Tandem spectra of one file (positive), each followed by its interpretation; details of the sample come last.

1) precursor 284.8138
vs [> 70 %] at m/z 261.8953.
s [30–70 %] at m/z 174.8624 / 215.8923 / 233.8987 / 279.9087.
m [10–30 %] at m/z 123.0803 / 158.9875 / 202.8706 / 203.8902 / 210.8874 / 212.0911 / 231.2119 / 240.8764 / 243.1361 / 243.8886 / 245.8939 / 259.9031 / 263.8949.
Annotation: Reads as inorganic or metal-containing ion. Eluted at 12.9 min.

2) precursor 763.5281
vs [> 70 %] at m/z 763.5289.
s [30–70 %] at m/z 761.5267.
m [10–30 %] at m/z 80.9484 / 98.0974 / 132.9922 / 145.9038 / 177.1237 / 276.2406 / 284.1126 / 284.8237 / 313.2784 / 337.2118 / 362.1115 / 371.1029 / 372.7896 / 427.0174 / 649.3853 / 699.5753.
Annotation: Ion formula probably C42H77NaO8P+. Another ion of the same compound would help confirm this. Eluted at 12.9 min.

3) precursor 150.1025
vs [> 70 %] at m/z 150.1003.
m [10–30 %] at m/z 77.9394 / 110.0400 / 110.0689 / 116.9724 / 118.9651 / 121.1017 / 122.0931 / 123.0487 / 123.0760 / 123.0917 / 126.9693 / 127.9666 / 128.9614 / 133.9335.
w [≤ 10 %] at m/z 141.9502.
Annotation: Losses from the precursor: HCN to 123.0917. By mass alone: 123.0917 C7H11N2+, 121.1017 C9H13+. Eluted at 13.0 min.

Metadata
Mass spectrometer: maXis 4G
Run type: blank
Dataset: Nobel twin study blood plasma
